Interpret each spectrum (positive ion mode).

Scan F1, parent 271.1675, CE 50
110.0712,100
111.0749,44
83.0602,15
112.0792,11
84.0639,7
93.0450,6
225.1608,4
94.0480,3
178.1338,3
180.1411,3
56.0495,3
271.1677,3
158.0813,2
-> Small ions: 110.0712 C5H8N3+, 93.0450 C5H5N2+, 83.0602 C4H7N2+. Possible markers: 110.0712 (histidine immonium). RT = 523 s

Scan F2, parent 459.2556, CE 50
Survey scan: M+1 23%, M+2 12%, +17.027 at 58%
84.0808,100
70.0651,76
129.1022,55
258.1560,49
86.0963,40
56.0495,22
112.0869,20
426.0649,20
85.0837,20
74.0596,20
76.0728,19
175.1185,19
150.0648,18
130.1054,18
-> Ion formula probably C22H36N4NaO5+. Another ion of the same compound would help confirm this. RT = 518 s.
Annotated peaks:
- 175.1185 C6H15N4O2+
- 129.1022 C6H13N2O+
- 112.0869 C5H10N3+
- 86.0963 C5H12N+
- 84.0808 C5H10N+
- 74.0596 C3H8NO+
- 70.0651 C4H8N+
- 56.0495 C3H6N+

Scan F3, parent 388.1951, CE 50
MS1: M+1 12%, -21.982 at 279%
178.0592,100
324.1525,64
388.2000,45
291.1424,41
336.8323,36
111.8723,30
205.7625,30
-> Composition C17H27N5NaO4+; not identified further. This scan alone may not settle the call. RT = 518 s

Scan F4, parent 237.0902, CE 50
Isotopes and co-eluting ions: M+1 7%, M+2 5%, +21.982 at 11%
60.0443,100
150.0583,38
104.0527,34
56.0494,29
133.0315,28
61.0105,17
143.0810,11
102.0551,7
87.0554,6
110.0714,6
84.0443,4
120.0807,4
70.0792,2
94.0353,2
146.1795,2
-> Tentatively Serylmethionine, CSCCC(NC(=O)C(N)CO)C(=O)O or a related isomer (C8H16N2O4S, [M+H]+). Likely class: Carboxylic acids and derivatives. RT = 524 s.
Annotated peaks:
- 150.0583 C5H12NO2S+
- 143.0810 C6H11N2O2+
- 133.0315 C5H9O2S+
- 104.0527 C4H10NS+
- 102.0551 C4H8NO2+
- 87.0554 C3H7N2O+
- 84.0443 C4H6NO+
- 61.0105 C2H5S+
- 60.0443 C2H6NO+
- 56.0494 C3H6N+
Possible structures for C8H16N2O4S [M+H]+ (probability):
- Serylmethionine, CSCCC(NC(=O)C(N)CO)C(=O)O (0.65)
- something else (0.35)

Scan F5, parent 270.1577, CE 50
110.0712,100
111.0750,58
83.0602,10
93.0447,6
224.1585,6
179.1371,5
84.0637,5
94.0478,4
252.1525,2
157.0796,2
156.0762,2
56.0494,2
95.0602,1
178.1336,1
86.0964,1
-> Small ions: 110.0712 C5H8N3+, 93.0447 C5H5N2+, 83.0602 C4H7N2+. Possible markers: 110.0712 (histidine immonium). The spectrum may be mixed. RT = 523 s

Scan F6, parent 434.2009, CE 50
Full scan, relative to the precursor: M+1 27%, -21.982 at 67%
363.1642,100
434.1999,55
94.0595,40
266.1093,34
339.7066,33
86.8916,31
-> Ion formula probably C18H29N5NaO6+. Another ion of the same compound would help confirm this. RT = 519 s.
Annotated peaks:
- 434.1999 C18H29N5NaO6+ (precursor)
- 363.1642 C15H24N4NaO5+
- 266.1093 C7H16N5O6+

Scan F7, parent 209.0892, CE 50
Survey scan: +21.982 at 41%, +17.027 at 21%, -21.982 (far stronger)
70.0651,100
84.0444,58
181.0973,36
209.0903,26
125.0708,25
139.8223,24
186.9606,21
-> Tentatively Alanyl-proline, CC(N)C(=O)N1CCCC1C(=O)O or a related isomer (C8H14N2O3, [M+Na]+). Likely class: Carboxylic acids and derivatives. Another ion of the same compound would help confirm this. RT = 519 s.
Annotated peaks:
- 209.0903 C8H14N2NaO3+ (precursor)
- 125.0708 C6H9N2O+
- 84.0444 C4H6NO+
- 70.0651 C4H8N+

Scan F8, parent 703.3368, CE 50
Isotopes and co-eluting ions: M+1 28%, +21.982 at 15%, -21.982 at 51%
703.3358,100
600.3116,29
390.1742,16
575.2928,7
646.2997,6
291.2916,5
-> Ion C30H48N8NaO10+, likely [M+Na]+ of C30H48N8O10; structure open. This scan alone may not settle the call. RT = 519 s

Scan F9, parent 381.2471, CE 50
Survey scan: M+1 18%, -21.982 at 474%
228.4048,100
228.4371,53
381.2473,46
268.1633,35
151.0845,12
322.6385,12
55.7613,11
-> Ion formula probably C17H34N4NaO4+. Much of the strong signal is not assigned to this ion. RT = 518 s

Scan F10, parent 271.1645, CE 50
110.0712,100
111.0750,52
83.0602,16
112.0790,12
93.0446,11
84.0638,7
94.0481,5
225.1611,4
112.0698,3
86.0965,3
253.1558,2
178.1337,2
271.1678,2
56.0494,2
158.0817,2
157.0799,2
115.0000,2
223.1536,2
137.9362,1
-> Small ions: 110.0712 C5H8N3+, 93.0446 C5H5N2+, 83.0602 C4H7N2+. Possible markers: 110.0712 (histidine immonium). The spectrum may be mixed. RT = 524 s

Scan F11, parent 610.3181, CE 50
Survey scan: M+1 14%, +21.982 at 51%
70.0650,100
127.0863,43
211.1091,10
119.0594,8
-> Composition C27H44N7O9+; not identified further. This scan alone may not settle the call. RT = 520 s.
Annotated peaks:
- 127.0863 C6H11N2O+
- 119.0594 C7H7N2+
- 70.0650 C4H8N+

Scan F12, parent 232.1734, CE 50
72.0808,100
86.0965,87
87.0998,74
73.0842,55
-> Tentatively ValylIsoleucine, CCC(C)C(NC(=O)C(N)C(C)C)C(=O)O or a related isomer (C11H22N2O3, [M+H]+). Likely class: Carboxylic acids and derivatives. The selected precursor is its M+1 isotope peak. RT = 521 s

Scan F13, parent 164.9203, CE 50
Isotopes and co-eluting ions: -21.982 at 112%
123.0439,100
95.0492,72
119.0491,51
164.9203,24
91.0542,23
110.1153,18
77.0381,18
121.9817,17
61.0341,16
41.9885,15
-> Unassigned. RT = 519 s

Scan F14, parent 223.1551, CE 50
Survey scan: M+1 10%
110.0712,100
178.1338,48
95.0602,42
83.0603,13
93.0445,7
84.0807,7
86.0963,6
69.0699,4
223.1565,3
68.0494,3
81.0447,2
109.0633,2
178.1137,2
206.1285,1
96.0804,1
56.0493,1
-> Tentatively 2-amino-N-cyclopentyl-3-(1H-imidazol-5-yl)propanamide, NC(Cc1cnc[nH]1)C(=O)NC1CCCC1 or a related isomer (C11H18N4O, [M+H]+). Likely class: Carboxylic acids and derivatives. RT = 524 s.
Annotated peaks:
- 223.1565 C11H19N4O+ (precursor)
- 178.1338 C10H16N3+
- 110.0712 C5H8N3+
- 95.0602 C5H7N2+
- 93.0445 C5H5N2+
- 86.0963 C5H12N+
- 84.0807 C5H10N+
- 83.0603 C4H7N2+
- 69.0699 C5H9+
Possible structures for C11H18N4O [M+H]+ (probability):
- 2-amino-N-cyclopentyl-3-(1H-imidazol-5-yl)propanamide, NC(Cc1cnc[nH]1)C(=O)NC1CCCC1 (0.23)
- 2-(cyclopentylamino)-3-(1H-imidazol-5-yl)propanamide, NC(=O)C(Cc1cnc[nH]1)NC1CCCC1 (0.11)
- 2-amino-3-(1H-imidazol-5-yl)-1-piperidin-1-ylpropan-1-one, NC(Cc1cnc[nH]1)C(=O)N1CCCCC1 (0.05)
- something else (0.61)

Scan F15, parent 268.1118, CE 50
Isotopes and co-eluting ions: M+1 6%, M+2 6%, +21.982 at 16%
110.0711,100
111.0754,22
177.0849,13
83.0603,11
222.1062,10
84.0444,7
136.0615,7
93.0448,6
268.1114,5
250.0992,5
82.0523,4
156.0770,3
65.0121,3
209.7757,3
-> Tentatively O=C1CCC(C(=O)NC(Cc2cnc[nH]2)C(=O)O)N1 or a related isomer (C11H14N4O4, [M+H]+). Likely class: Carboxylic acids and derivatives. The selected precursor is its M+1 isotope peak. RT = 519 s

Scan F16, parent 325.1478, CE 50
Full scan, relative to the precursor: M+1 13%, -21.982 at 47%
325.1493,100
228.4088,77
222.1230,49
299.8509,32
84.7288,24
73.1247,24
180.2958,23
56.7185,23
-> Ion formula probably C12H22N4NaO5+. This scan alone may not settle the call. Much of the strong signal is not assigned to this ion. RT = 518 s

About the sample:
Source: Escherichia coli
Acquired on: Thermo Orbitrap Exploris 240
Run details: strain: clinical isolate; time: 2 h; material: culture supernatant; treatment: untreated growth control; timepoint: 2h; sample source: E coli bacteria medium supernatant
Data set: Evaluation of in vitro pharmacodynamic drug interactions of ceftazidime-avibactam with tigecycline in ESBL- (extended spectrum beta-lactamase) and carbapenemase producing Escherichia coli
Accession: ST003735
